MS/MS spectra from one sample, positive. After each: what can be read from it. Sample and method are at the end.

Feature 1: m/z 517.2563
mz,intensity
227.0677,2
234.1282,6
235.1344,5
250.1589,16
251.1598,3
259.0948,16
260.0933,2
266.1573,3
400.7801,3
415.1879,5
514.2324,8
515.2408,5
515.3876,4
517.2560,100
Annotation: Tentative composition C30H38NaO6+. This ion alone may not settle the call. Retention 10.0 min.

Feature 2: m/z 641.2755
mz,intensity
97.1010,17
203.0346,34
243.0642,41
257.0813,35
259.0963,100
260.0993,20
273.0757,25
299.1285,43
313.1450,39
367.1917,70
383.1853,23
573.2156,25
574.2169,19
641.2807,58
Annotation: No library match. No formula scored well. Low-mass fragments fit 97.1010 C7H13+. Retention 9.5 min.

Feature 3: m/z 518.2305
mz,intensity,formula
205.0888,7,C15H11N+•
220.1112,8,C16H14N+
229.0480,5,C11H10NaO4+
234.1266,14,C17H16N+
235.1336,12,C14H19O3+
250.1273,6,
250.1600,55,C18H20N+
251.1652,17,
259.0981,34,
313.1425,7,
335.1266,41,
336.1317,13,
477.3315,20,
518.2289,100,C32H33NNaO4+ (precursor)
Annotation: Tentative composition C32H33NNaO4+. This ion alone may not settle the call. Confidence 0.69. Retention 9.5 min.

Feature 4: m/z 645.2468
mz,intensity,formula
105.0342,25,C7H5O+
254.1161,86,C13H18O5+•
265.0834,49,C15H14NaO3+
284.0554,31,
324.0876,20,
338.1028,30,
339.1079,24,C16H19O8+
403.1891,16,
417.2042,70,
418.2094,17,
561.1483,27,
576.1755,100,C33H29NaO8+•
577.1780,55,
645.2477,71,C38H38NaO8+ (precursor)
Annotation: Ion C38H38NaO8+, likely [M+Na]+ of C38H38O8; structure open. This ion alone may not settle the call. Confidence 0.72. Retention 10.1 min.

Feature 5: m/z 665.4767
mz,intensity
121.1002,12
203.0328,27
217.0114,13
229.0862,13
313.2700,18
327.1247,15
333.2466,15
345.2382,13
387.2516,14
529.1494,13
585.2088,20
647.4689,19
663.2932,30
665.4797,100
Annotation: Tentative composition C42H65O6+. Retention 9.0 min.

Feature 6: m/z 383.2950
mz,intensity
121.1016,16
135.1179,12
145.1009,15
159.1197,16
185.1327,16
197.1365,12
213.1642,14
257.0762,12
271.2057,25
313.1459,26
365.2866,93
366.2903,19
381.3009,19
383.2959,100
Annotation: Tentative composition C26H39O2+. Retention 7.8 min.

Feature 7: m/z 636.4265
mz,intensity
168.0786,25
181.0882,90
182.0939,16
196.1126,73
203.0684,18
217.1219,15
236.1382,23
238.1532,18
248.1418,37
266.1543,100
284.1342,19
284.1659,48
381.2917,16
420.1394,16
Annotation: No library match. No formula scored well. Retention 10.1 min.

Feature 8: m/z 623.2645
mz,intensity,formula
189.0541,19,C11H9O3+
215.0338,14,C12H7O4+
215.0697,10,C13H11O3+
229.0498,13,C13H9O4+
257.0805,26,C15H13O4+
297.1116,22,C18H17O4+
313.1437,14,C19H21O4+
354.1329,15,
471.1031,12,
487.1388,100,C28H23O8+
488.1385,29,
499.1412,26,C29H23O8+
555.2006,58,C33H31O8+
556.2096,34,C33H32O8+•
Annotation: Ion C38H39O8+, likely [M+H]+ of C38H38O8; structure open. Confidence 0.76. Retention 10.1 min.

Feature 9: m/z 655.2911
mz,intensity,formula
205.0488,18,C11H9O4+
217.0500,11,C12H9O4+
233.0804,100,C13H13O4+
234.0841,16,
257.0787,5,
275.0917,46,C15H15O5+
276.0937,11,
313.1462,8,
327.1595,7,C20H23O4+
381.2085,31,
382.2065,12,
403.1893,18,C26H27O4+
427.2269,16,C29H31O3+
428.2249,7,
Annotation: Tentative composition C39H43O9+. Confidence 0.58. Retention 9.7 min.
Structure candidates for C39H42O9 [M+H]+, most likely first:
C=CC(C)(C)c1cc2c(OC3c4c(cc(OC)c5ccc(=O)oc45)OC(C)(C)C3O)c3c(c(C(C)(C)C=C)c2oc1=O)OC(C)(C)C=C3 (in silico), p=0.15
other, p=0.85

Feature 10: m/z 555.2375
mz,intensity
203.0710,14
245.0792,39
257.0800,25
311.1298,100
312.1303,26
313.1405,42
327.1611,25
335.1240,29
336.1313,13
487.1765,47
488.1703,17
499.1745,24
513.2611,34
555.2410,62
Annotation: Ion formula C34H35O7+; adduct and structure open. This scan alone may not settle the call. Retention 9.6 min.

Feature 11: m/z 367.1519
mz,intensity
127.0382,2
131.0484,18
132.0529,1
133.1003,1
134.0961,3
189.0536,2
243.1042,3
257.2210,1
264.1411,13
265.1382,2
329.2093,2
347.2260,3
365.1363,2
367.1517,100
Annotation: Tentative composition C20H24NaO5+. Retention 7.2 min.

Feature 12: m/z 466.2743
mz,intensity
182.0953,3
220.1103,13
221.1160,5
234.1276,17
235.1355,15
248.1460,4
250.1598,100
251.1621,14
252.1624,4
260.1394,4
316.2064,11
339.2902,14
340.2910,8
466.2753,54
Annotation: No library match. Ranked ion formulas (unconfirmed): C24H40N3O4S+, score 0.16. Retention 8.7 min.

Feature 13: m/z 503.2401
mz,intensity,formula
163.1482,7,C12H19+
254.1156,12,C13H18O5+•
257.0792,7,C13H14NaO4+
295.0977,6,C18H15O4+
313.1454,40,
333.1082,18,C19H18NaO4+
334.1118,11,
419.1460,11,C23H24NaO6+
434.1698,46,C24H27NaO6+•
435.1773,100,C24H28NaO6+
436.1829,27,
437.1773,6,
501.2929,11,
503.2426,87,C29H36NaO6+ (precursor)
Annotation: Tentative composition C29H36NaO6+. Confidence 0.51. Retention 9.5 min.

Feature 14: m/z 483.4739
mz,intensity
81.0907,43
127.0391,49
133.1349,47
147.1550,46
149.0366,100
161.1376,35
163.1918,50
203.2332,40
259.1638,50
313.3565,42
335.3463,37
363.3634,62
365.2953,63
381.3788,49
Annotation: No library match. No formula scored well. Low-mass fragments fit 127.0391 C6H7O3+. Retention 7.3 min.

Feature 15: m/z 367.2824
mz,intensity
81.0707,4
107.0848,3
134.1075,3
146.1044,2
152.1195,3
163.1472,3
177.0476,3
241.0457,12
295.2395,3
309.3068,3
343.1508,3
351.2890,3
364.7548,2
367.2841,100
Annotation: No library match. No formula scored well. Low-mass fragments fit 107.0848 C8H11+, 81.0707 C6H9+. Retention 9.6 min.

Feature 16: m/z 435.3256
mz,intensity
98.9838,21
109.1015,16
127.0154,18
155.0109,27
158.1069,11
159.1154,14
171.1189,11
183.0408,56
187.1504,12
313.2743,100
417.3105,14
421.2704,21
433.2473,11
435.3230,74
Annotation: Tentative composition C30H43O2+. Some main peaks are unassigned, so the spectrum may be mixed. Retention 8.7 min.

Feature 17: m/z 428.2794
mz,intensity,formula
130.0651,16,C9H8N+
172.0761,20,C11H10NO+
184.1116,21,C13H14N+
190.0879,21,
202.0847,13,
240.1405,18,
254.1906,29,C18H24N+
258.1481,37,C16H20NO2+
270.1488,17,C17H20NO2+
308.2000,33,C21H26NO+
326.2104,100,C21H28NO2+
327.2109,17,
426.2047,15,
428.2782,18,C26H38NO4+ (precursor)
Annotation: Tentative composition C26H38NO4+. This scan alone may not settle the call. Confidence 0.73. Retention 9.0 min.

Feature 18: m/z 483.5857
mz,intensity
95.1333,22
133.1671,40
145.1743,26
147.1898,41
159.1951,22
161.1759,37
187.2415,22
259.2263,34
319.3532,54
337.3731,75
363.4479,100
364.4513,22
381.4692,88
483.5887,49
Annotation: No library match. No formula scored well. Low-mass fragments fit 161.1759 C7H21N4+. Retention 8.7 min.

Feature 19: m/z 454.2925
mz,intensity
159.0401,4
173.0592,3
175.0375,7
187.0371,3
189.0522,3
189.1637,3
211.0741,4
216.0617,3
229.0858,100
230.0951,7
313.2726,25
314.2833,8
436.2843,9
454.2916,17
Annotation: Tentative composition C21H45NO7P+. Retention 7.1 min.

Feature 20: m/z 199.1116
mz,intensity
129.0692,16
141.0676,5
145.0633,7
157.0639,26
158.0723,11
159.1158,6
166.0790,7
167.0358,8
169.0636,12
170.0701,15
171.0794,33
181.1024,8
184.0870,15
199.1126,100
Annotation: Tentative composition C14H15O+. The call may need more than this one scan. Retention 7.7 min.

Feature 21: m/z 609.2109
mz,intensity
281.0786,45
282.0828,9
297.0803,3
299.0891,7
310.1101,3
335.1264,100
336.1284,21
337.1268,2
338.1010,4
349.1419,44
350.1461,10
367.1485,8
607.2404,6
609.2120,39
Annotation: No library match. Ranked ion formulas (unconfirmed): C22H38N2NaO16+, score 0.34. Retention 8.2 min.

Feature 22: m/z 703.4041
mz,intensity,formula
119.0854,2,
143.0132,49,
144.0157,3,
145.0093,3,
163.1466,6,
243.1723,46,C15H24NaO+
244.1756,7,
261.1828,3,
361.2367,3,
363.1976,100,
364.2005,20,
365.1371,13,
365.1963,6,
366.1404,2,
Annotation: Tentative composition C38H64NaO6S2+. Confidence 0.65. Retention 7.0 min.

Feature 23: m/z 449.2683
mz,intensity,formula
155.0055,7,
163.0784,5,
215.0358,6,
229.0852,6,C14H13O3+
245.0826,6,
257.0833,33,
258.0849,10,
271.0978,36,C16H15O4+
313.1426,100,C19H21O4+
314.1455,30,
336.1264,6,
337.1330,6,
381.2069,20,C24H29O4+
406.2108,5,
Annotation: Tentative composition C29H37O4+. Confidence 0.58. Retention 9.2 min.

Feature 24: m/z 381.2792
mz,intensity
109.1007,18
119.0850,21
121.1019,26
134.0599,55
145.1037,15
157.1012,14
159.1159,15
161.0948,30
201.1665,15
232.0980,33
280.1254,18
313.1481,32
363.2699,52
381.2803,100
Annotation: Tentative composition C26H37O2+. May be an in-source fragment. Retention 7.3 min.

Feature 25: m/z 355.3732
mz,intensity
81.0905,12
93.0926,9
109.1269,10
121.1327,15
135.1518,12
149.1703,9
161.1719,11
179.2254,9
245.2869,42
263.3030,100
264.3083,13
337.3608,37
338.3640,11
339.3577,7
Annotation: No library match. No formula scored well. Retention 8.7 min.

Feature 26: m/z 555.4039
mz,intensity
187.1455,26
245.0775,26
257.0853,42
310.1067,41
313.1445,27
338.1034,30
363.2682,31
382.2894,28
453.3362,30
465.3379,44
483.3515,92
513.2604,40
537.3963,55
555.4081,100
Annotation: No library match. No formula scored well. Retention 9.4 min.

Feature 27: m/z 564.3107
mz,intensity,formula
184.1120,6,C13H14N+
194.0954,5,C14H12N+
210.0914,6,C14H12NO+
236.1077,9,C16H14NO+
245.0811,9,C14H13O4+
257.0811,12,C15H13O4+
271.0948,14,
287.1284,17,C17H19O4+
313.1435,100,C19H21O4+
314.1477,23,
454.2340,9,
455.2412,4,
496.2477,5,C32H34NO4+
564.3110,85,C37H42NO4+ (precursor)
Annotation: Tentative composition C37H42NO4+. Confidence 0.53. Retention 10.0 min.

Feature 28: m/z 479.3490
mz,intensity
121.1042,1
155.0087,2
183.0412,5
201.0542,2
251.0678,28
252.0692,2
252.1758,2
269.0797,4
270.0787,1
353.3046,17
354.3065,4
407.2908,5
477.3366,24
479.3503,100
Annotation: Tentative composition C30H48NaO3+. Retention 9.8 min.

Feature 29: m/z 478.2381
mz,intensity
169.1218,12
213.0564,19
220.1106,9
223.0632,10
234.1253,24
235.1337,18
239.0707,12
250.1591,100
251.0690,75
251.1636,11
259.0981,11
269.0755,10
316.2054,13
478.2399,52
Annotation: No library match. No formula scored well. Retention 9.0 min.

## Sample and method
Species: Citrus sinensis
MS platform: maXis 4G
Preparation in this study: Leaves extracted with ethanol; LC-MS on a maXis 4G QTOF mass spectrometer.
Extract: ethanol
Material: leaf
Method: maXis 4G LC-MS
Study: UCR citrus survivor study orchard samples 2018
